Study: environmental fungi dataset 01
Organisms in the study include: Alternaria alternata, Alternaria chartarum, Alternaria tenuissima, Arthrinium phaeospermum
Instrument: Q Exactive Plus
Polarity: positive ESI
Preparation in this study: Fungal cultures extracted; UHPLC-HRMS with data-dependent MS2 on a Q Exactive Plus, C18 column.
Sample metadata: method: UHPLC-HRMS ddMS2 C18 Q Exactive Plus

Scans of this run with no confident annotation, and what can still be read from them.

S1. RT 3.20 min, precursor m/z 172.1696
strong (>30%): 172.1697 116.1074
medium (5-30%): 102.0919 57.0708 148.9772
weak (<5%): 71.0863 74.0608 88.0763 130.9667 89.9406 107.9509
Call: By mass alone: 116.1074 C6H14NO+, 102.0919 C5H12NO+, 88.0763 C4H10NO+. Formula: undetermined. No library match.

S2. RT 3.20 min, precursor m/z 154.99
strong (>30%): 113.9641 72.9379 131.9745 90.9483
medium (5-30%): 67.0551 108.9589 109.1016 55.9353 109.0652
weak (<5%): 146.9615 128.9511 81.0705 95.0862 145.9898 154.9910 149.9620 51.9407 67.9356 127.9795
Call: Likely inorganic or metal-containing ion. Confidence 0.80.

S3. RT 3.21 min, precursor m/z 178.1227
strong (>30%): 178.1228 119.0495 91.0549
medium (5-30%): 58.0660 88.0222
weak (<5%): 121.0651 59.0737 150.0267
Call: By mass alone: 121.0651 C8H9O+, 91.0549 C7H7+. Commonly read as 91.0549 (benzyl or tropylium), though other structures fit. Formula: undetermined. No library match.

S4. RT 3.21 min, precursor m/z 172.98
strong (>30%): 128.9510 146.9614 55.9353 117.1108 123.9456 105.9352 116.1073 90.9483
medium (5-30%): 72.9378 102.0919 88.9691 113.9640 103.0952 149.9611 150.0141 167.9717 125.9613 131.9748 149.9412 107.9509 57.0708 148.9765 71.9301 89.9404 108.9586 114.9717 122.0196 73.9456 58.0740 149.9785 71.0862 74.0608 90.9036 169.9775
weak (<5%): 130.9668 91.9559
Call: Likely inorganic or metal-containing ion. Confidence 0.80.

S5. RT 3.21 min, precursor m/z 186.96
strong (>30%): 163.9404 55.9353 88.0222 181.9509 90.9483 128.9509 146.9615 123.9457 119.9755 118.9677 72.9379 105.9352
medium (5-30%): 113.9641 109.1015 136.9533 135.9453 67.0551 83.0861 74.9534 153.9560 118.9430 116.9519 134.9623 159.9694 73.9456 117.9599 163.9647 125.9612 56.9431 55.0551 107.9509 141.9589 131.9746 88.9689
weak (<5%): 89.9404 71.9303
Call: Likely inorganic or metal-containing ion. Confidence 0.80.

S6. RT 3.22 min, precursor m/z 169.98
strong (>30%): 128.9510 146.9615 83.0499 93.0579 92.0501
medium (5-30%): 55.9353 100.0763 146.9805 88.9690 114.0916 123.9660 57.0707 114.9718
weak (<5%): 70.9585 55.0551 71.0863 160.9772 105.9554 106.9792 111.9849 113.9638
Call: Likely inorganic or metal-containing ion. Confidence 0.80.

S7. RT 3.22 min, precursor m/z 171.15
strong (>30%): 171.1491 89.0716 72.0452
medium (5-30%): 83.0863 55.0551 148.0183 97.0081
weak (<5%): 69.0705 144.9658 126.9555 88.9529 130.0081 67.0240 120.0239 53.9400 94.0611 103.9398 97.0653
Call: By mass alone: 89.0716 C3H9N2O+, 69.0705 C5H9+. Formula: undetermined. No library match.

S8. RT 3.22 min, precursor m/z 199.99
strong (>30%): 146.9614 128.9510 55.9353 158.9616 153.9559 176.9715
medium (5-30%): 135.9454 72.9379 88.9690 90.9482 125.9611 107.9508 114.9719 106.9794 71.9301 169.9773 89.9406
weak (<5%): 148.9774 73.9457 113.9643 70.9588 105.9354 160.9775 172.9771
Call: Likely inorganic or metal-containing ion. Confidence 0.80.

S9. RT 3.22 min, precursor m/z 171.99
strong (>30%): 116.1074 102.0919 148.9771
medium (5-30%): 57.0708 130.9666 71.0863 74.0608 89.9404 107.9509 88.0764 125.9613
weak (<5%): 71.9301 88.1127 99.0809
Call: Likely inorganic or metal-containing ion. This scan alone may not settle the call. Confidence 0.78.

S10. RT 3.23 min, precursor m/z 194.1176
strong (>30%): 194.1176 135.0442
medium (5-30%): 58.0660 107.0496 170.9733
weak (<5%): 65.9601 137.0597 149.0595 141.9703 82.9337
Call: By mass alone: 107.0496 C7H7O+. Formula: undetermined. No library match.

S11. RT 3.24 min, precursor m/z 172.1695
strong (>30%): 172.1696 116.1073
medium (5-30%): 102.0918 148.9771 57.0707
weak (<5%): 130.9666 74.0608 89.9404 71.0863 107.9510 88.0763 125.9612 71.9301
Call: By mass alone: 116.1073 C6H14NO+, 102.0918 C5H12NO+, 88.0763 C4H10NO+. Formula: undetermined. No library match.

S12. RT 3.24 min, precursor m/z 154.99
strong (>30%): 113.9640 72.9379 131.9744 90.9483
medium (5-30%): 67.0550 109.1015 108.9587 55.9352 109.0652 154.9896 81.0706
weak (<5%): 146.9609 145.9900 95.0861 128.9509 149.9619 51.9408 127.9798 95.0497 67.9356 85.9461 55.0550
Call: Likely inorganic or metal-containing ion. Confidence 0.80.

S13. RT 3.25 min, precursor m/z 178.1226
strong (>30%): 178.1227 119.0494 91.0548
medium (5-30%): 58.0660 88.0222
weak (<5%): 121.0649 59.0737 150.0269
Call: By mass alone: 121.0649 C8H9O+, 91.0548 C7H7+. Commonly read as 91.0548 (benzyl or tropylium), though other structures fit. Formula: undetermined. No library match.

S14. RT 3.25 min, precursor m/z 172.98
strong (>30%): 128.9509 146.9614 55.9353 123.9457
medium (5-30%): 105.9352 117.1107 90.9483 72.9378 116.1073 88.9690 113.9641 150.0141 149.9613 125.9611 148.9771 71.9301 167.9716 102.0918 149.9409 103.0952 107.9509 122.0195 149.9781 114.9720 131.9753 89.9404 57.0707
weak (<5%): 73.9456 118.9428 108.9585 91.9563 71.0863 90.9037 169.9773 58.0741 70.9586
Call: Likely inorganic or metal-containing ion. Confidence 0.80.

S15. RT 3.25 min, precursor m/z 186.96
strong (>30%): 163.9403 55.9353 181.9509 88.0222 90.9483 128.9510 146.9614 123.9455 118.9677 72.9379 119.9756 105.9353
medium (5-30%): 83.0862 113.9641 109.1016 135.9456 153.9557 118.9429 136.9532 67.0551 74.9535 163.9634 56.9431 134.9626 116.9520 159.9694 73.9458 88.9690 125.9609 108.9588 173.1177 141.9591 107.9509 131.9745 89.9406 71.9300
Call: Likely inorganic or metal-containing ion. Confidence 0.80.
